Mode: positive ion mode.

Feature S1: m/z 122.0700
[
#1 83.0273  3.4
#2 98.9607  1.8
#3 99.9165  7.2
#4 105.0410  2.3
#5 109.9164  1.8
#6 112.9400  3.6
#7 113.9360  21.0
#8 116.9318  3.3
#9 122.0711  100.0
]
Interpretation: Likely inorganic or metal-containing ion. Eluted at 5.4 min.

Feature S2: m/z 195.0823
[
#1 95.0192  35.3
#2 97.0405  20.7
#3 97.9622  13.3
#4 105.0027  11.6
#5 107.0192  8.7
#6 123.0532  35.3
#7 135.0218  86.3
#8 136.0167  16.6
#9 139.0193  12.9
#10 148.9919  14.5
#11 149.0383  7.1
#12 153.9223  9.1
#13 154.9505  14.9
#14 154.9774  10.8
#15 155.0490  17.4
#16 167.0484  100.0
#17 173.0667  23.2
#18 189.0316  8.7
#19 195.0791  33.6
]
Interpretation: Losses from the precursor: C4H8 to 139.0193. Formula: undetermined. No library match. Eluted at 5.0 min.

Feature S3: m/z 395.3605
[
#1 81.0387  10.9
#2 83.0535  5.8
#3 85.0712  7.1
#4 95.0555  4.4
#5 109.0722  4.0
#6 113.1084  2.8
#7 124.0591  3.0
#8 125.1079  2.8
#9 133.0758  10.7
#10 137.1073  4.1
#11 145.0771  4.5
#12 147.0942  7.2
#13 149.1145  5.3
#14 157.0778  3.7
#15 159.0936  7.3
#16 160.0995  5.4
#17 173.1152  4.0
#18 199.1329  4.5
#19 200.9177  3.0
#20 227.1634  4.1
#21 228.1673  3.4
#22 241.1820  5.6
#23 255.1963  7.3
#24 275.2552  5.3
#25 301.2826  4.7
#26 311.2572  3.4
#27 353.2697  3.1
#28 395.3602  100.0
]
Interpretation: By mass alone: 137.1073 C8H13N2+, 133.0758 C8H9N2+, 125.1079 C7H13N2+. Formula: undetermined. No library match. Eluted at 6.9 min.

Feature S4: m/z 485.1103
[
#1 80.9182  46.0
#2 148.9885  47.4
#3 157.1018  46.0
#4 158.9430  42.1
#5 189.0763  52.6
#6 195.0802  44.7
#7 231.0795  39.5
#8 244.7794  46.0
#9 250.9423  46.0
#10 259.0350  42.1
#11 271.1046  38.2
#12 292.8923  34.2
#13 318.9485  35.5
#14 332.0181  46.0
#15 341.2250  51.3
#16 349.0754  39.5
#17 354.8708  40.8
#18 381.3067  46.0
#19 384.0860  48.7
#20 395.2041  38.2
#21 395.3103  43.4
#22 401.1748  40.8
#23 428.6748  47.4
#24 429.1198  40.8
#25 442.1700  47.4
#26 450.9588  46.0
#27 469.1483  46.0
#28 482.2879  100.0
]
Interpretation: Ion formula probably C22H22NaO11+. This scan alone may not settle the call. Some main peaks are unassigned, so the spectrum may be mixed. Eluted at 6.8 min.

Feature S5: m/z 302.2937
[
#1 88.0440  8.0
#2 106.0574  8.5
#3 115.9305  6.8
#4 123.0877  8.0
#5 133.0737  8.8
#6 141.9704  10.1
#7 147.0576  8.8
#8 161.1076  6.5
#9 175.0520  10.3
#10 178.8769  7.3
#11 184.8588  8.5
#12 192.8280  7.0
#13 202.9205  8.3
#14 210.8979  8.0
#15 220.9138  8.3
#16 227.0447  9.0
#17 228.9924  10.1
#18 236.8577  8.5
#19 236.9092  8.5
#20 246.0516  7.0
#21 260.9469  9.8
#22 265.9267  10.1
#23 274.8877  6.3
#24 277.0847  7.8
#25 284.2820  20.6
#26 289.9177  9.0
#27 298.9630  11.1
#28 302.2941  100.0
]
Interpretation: Losses from the precursor: H2O to 284.2820. Formula: undetermined. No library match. Eluted at 5.2 min.

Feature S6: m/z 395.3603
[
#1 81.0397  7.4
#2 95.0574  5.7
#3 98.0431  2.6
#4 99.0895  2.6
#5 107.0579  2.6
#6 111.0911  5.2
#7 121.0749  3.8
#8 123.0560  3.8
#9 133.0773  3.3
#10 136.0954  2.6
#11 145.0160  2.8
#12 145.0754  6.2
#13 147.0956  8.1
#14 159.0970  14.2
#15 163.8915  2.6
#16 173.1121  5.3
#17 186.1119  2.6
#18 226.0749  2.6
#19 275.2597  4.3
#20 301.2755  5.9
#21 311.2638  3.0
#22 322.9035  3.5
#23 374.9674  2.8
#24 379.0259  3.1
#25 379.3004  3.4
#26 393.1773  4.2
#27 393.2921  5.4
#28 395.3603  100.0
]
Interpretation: By mass alone: 145.0754 C9H9N2+, 111.0911 C6H11N2+. Formula: undetermined. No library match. Eluted at 6.9 min.

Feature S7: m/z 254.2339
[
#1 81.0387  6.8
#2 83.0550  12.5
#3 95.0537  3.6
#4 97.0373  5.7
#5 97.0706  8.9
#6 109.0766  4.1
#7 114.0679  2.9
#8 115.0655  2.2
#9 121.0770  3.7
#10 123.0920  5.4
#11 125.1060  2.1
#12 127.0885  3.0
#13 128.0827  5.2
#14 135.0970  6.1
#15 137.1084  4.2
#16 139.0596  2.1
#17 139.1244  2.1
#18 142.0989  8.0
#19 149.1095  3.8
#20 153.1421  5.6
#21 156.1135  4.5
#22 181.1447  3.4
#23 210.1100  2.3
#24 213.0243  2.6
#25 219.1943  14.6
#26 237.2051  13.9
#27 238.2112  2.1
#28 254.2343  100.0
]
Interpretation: Losses from the precursor: NH3 to 237.2051. By mass alone: 123.0920 C7H11N2+, 109.0766 C6H9N2+. Formula: undetermined. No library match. Eluted at 6.4 min.

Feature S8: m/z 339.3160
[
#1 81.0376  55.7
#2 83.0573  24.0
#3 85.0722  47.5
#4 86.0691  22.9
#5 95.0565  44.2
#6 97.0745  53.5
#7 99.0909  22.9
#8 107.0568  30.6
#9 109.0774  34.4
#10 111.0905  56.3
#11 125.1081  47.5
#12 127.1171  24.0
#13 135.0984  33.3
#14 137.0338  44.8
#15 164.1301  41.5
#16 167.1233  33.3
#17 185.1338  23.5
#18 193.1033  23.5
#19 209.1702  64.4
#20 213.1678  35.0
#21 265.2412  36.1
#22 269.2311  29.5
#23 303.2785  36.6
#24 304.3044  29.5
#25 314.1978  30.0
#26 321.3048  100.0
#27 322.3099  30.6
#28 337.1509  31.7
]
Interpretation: Losses from the precursor: H2O to 321.3048. By mass alone: 125.1081 C7H13N2+, 99.0909 C5H11N2+. Formula: undetermined. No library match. Eluted at 7.4 min.

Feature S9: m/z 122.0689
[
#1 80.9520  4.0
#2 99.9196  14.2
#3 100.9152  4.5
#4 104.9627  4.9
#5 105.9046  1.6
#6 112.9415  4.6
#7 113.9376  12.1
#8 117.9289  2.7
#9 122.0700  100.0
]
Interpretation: Likely inorganic or metal-containing ion. This scan alone may not settle the call. Eluted at 4.8 min.

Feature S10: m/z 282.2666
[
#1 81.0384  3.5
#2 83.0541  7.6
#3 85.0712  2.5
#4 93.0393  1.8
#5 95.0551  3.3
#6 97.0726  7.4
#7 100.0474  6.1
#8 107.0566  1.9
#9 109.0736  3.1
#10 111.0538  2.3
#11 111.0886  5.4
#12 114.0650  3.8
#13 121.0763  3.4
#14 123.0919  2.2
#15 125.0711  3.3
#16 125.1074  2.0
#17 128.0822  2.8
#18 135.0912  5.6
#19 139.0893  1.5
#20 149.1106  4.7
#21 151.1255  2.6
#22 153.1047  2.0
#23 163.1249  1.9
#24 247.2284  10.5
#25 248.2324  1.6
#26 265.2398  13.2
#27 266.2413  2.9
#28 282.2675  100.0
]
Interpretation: Losses from the precursor: NH3 to 265.2398, H2O + NH3 to 247.2284. By mass alone: 125.1074 C7H13N2+, 123.0919 C7H11N2+. Formula: undetermined. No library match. Eluted at 7.0 min.

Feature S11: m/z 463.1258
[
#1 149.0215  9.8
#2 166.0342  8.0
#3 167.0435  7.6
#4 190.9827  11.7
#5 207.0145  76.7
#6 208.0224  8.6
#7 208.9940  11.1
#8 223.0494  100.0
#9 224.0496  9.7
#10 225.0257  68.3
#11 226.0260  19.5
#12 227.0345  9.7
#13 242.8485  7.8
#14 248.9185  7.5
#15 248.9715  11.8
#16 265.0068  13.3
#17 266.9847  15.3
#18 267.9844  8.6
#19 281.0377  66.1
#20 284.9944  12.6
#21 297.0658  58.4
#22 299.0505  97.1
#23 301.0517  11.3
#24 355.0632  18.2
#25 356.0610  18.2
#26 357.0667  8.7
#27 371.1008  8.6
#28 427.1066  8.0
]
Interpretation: Ion formula probably C22H23O11+. Another ion of the same compound would help confirm this. Some main peaks are unassigned, so the spectrum may be mixed. Eluted at 6.8 min.

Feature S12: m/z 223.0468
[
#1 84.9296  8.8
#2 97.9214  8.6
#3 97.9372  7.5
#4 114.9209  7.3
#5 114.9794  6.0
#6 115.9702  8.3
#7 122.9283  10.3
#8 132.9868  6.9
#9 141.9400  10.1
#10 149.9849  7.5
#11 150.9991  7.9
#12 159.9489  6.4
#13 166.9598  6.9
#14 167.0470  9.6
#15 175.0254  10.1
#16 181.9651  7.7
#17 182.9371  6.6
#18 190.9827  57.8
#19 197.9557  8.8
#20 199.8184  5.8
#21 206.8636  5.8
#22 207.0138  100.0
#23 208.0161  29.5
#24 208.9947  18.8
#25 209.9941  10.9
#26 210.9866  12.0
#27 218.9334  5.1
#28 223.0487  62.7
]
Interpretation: Likely inorganic or metal-containing ion. Eluted at 4.2 min.

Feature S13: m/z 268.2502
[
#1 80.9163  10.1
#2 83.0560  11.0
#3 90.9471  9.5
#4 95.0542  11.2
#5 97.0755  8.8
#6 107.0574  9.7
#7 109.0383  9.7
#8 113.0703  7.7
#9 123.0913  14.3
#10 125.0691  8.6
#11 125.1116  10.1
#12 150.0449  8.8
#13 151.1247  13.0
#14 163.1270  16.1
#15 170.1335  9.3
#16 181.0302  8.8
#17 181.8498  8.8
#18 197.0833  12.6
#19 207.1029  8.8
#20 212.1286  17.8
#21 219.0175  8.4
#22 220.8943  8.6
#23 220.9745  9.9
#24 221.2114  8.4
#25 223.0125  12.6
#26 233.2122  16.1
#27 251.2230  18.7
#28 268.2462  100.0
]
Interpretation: Losses from the precursor: NH3 to 251.2230, H2O + NH3 to 233.2122. By mass alone: 123.0913 C7H11N2+, 97.0755 C5H9N2+. Formula: undetermined. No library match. Eluted at 6.7 min.

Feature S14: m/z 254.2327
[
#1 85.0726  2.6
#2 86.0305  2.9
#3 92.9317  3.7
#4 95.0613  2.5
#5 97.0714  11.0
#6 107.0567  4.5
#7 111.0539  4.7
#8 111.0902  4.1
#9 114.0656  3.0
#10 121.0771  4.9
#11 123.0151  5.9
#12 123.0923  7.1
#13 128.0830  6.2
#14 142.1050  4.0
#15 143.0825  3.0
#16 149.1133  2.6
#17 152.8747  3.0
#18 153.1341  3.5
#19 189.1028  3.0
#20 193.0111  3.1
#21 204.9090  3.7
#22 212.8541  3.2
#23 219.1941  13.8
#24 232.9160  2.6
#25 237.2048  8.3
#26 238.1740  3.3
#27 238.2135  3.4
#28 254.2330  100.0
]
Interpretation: Losses from the precursor: NH3 to 237.2048, H2O + NH3 to 219.1941. By mass alone: 123.0923 C7H11N2+. Formula: undetermined. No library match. Eluted at 6.4 min.

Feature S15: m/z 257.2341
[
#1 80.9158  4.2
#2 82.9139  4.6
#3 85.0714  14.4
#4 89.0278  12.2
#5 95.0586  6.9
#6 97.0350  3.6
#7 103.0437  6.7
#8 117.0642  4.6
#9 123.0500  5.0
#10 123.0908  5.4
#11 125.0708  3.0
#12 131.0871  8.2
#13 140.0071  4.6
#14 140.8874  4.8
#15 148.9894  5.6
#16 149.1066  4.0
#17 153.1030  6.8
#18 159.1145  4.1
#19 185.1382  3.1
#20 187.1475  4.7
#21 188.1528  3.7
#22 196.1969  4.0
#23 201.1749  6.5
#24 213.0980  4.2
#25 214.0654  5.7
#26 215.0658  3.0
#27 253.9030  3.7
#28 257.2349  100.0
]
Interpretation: Formula: undetermined. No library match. Eluted at 7.4 min.

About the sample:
Mass spectrometer: maXis
Run details: run type: blank
Dataset: 20200205 FecalKit LCMS Evaluation
